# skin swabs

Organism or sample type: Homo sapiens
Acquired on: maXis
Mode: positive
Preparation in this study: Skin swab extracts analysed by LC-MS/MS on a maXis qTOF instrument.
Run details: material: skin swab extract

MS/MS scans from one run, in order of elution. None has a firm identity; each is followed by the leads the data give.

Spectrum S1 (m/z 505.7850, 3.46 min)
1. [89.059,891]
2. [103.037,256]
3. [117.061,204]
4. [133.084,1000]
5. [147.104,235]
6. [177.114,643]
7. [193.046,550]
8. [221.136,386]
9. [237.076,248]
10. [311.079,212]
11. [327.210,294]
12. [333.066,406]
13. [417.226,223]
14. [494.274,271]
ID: Fragments with one fitting formula: 103.037 C4H7O3+, 89.059 C4H9O2+. Commonly read as 89.059 (polyethylene glycol unit), though other structures fit.

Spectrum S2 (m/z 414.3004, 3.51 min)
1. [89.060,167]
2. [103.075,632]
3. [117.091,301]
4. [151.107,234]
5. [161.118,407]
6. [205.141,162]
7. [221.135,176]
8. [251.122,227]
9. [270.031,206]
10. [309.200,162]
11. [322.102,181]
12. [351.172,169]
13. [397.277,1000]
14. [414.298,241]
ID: Candidate ion formulas, none certain: C26H40NO3+, score 0.71. If C26H40NO3+: fragment formulas: 397.277 C26H37O3+, 221.135 C17H17+, 161.118 C8H17O3+, 117.091 C6H13O2+, 103.075 C5H11O2+. Losses from the precursor: NH3 to 397.277.

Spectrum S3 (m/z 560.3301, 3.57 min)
1. [89.057,240]
2. [115.052,231] "C9H7+"
3. [133.084,1000] "C6H13O3+"
4. [147.067,401]
5. [155.097,219]
6. [161.122,212]
7. [191.116,214]
8. [199.124,282]
9. [274.190,228]
10. [283.178,219]
11. [293.211,214] "C18H29O3+"
12. [303.136,242] "C21H19O2+"
13. [308.219,217]
14. [441.269,228] "C20H41O10+"
ID: Ion formula probably C24H50NO13+. A better scan would help confirm this.

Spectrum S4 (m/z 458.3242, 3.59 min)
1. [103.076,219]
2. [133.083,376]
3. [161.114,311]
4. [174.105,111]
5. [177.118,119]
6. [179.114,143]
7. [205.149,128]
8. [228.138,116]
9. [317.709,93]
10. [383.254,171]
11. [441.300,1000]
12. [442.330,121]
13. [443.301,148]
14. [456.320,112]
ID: Candidate ion formulas, none certain: C23H44N3O6+, score 0.26. Losses from the precursor: NH3 to 441.300.

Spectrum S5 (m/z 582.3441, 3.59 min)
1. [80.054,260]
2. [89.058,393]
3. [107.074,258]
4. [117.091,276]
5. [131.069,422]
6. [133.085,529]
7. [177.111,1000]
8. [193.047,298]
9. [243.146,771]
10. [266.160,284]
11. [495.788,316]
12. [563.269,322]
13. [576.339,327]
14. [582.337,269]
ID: Fragments with one fitting formula: 89.058 C4H9O2+. Commonly read as 89.058 (polyethylene glycol unit), though other structures fit.

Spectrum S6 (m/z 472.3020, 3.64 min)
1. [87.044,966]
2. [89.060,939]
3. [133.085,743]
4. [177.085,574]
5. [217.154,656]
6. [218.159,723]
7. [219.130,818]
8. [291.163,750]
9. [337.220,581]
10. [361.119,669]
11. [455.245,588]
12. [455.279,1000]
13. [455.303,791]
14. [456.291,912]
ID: Losses from the precursor: NH3 to 455.279. Fragments with one fitting formula: 89.060 C4H9O2+, 87.044 C4H7O2+. Commonly read as 89.060 (polyethylene glycol unit), though other structures fit.

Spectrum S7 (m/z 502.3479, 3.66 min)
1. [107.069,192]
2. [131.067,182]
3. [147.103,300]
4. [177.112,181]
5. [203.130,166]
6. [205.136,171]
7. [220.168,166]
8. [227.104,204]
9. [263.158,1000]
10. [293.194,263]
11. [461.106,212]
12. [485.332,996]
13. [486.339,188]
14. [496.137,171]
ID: Fragments with one fitting formula: 107.069 C4H11O3+.

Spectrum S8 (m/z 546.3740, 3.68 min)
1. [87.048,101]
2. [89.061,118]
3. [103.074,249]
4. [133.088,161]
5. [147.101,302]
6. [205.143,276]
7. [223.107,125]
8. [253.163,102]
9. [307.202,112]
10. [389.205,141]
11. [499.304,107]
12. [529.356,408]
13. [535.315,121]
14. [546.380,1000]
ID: Fragments with one fitting formula: 89.061 C4H9O2+. Commonly read as 89.061 (polyethylene glycol unit), though other structures fit.

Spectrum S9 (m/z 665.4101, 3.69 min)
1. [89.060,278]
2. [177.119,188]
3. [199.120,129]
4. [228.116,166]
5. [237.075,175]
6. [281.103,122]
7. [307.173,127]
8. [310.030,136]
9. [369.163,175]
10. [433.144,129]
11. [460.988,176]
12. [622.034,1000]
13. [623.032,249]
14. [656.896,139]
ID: Fragments with one fitting formula: 89.060 C4H9O2+. Commonly read as 89.060 (polyethylene glycol unit), though other structures fit.

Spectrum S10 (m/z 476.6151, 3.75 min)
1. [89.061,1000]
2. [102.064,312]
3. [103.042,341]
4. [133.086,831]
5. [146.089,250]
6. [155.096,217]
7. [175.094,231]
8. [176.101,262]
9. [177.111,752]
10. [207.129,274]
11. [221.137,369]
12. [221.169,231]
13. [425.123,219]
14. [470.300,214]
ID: Fragments with one fitting formula: 102.064 C3H8N3O+, 89.061 C4H9O2+. Commonly read as 89.061 (polyethylene glycol unit), though other structures fit.

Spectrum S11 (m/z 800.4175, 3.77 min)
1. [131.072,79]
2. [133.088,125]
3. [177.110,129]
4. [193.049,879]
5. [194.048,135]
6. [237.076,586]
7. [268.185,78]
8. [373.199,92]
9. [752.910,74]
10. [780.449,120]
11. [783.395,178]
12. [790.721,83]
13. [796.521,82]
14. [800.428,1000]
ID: Losses from the precursor: NH3 to 783.395.

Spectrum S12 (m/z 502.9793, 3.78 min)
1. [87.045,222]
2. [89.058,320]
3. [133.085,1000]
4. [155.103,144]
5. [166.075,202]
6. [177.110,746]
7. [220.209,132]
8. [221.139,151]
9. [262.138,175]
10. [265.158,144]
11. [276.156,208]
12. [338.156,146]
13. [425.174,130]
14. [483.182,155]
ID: Candidate ion formulas, none certain: C15H21BrKN4O4S2+, score 0.20. Fragments with one fitting formula: 89.058 C4H9O2+, 87.045 C4H7O2+. Commonly read as 89.058 (polyethylene glycol unit), though other structures fit.

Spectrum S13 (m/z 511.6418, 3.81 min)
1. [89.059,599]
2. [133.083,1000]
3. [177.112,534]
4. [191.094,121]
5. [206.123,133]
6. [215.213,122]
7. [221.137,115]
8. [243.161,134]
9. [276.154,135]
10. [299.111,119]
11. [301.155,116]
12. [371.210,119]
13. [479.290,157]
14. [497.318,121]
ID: Fragments with one fitting formula: 89.059 C4H9O2+. Commonly read as 89.059 (polyethylene glycol unit), though other structures fit.

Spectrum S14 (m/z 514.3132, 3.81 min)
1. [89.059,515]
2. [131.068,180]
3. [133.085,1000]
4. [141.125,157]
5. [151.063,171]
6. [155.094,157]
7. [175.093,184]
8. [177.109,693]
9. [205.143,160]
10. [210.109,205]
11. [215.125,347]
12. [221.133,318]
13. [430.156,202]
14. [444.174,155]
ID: Fragments with one fitting formula: 89.059 C4H9O2+. Commonly read as 89.059 (polyethylene glycol unit), though other structures fit.

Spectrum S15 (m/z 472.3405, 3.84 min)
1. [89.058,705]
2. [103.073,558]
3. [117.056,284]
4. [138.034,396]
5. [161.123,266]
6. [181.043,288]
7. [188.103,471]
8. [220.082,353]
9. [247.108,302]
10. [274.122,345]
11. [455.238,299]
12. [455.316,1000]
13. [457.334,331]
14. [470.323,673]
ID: Losses from the precursor: NH3 to 455.316. Fragments with one fitting formula: 89.058 C4H9O2+. Commonly read as 89.058 (polyethylene glycol unit), though other structures fit.

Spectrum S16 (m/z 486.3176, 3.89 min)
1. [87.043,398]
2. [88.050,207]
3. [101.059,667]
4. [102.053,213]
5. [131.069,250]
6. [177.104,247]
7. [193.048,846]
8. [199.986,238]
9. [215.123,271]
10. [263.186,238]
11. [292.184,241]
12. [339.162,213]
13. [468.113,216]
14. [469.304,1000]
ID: Fragments with one fitting formula: 102.053 C4H8NO2+, 87.043 C4H7O2+.

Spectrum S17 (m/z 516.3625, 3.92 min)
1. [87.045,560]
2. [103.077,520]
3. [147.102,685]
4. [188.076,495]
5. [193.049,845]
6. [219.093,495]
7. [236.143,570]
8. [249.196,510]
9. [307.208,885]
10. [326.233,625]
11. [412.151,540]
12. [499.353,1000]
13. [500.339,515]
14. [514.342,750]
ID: Fragments with one fitting formula: 87.045 C4H7O2+.

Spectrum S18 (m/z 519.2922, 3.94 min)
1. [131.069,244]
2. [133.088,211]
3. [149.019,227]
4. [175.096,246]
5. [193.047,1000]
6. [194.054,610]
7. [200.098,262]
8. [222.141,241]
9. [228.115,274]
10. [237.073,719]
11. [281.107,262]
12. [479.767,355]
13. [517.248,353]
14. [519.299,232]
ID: Not annotated.

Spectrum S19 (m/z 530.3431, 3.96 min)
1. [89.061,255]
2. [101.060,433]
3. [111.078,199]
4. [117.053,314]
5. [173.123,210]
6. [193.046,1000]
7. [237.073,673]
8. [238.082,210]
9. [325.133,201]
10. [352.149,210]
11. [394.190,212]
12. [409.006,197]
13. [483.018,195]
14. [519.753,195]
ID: Fragments with one fitting formula: 117.053 C5H9O3+, 89.061 C4H9O2+. Commonly read as 89.061 (polyethylene glycol unit), though other structures fit.

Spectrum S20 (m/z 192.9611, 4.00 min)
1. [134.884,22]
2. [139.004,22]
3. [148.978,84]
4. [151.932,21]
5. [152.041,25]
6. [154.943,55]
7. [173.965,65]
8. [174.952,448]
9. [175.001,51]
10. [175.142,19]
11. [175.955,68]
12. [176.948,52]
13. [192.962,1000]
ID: Reads as inorganic or metal-containing ion.

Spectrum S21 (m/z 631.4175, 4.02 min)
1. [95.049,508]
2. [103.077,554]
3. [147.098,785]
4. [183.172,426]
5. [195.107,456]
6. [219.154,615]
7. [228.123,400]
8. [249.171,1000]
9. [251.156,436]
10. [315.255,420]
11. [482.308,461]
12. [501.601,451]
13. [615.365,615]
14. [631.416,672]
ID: Fragments with one fitting formula: 103.077 C5H11O2+.

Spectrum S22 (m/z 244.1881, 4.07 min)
1. [99.082,49] "C6H11O+"
2. [107.090,52]
3. [109.098,50]
4. [173.137,49]
5. [180.173,210] "C12H22N+ loss of CH2O2 + H2O"
6. [181.071,73]
7. [183.147,52]
8. [191.139,57]
9. [208.170,195] "C13H22NO+ loss of 2 H2O"
10. [210.156,64]
11. [226.180,1000] "C13H24NO2+ loss of H2O"
12. [226.230,55]
13. [227.092,49]
14. [227.183,181]
ID: C13H26NO3+; most likely C13H25NO3 as [M+H]+. No structure assigned. A better scan would help confirm this.

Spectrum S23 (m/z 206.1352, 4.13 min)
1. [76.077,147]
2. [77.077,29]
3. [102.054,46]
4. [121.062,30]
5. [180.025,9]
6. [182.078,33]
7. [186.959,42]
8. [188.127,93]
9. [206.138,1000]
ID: Fragments with one fitting formula: 76.077 C3H10NO+.

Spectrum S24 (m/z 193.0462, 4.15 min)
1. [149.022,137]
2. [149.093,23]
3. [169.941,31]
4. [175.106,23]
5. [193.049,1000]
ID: Ion formula probably C8H10NaO4+. A better scan would help confirm this.

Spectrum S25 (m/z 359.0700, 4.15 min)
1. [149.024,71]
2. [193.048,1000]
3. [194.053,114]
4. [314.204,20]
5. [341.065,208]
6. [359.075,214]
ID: Candidate ion formulas, none certain: C13H15N2O10+, score 0.53. Top candidate: [M+H]+ of C13H14N2O10. If C13H15N2O10+: main product ions: 341.065 C13H13N2O9+, 193.048 C10H9O4+, 149.024 C8H5O3+.

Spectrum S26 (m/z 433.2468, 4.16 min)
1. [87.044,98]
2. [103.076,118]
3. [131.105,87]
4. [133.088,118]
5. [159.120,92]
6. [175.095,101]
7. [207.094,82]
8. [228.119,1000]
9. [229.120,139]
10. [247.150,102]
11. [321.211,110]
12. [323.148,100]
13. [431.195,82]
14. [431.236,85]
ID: Ion formula probably C21H37O9+. A better scan would help confirm this. Some main peaks are unassigned, so the spectrum may be mixed.

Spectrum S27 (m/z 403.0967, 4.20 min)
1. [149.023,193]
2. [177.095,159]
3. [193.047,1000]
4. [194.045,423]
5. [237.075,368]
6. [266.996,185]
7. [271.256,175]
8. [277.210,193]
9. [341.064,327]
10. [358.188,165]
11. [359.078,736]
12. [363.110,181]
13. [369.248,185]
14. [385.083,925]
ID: Candidate ion formulas, none certain: C12H21N4NaO8P+, score 0.12; C19H19N2O6S+, score 0.12. Losses from the precursor: H2O to 385.083.

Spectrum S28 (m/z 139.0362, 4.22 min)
1. [94.034,11]
2. [95.049,218] "C6H7O+ loss of CO2"
3. [96.054,18]
4. [121.028,143] "C7H5O2+ loss of H2O"
5. [139.039,1000] "C7H7O3+ (precursor)"
ID: Ion formula probably C7H7O3+.
Candidates for C7H6O3 [M+H]+, with the chance of each: 4-Hydroxybenzoic acid, O=C(O)c1ccc(O)cc1 (8%); Salicylic acid, O=C(O)c1ccccc1O (4%); 3-hydroxybenzoic acid, O=C(O)c1cccc(O)c1 (3%); 1,3-dioxaspiro[3.5]nona-6,7-dien-2-one, O=C1OC2(CC=C=CC2)O1 (3%); something else (82%)

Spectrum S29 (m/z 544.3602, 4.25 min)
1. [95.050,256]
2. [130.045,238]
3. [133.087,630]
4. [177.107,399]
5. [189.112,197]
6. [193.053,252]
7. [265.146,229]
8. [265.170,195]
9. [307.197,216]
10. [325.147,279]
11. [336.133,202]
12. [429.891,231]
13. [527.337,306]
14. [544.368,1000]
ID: Losses from the precursor: NH3 to 527.337.
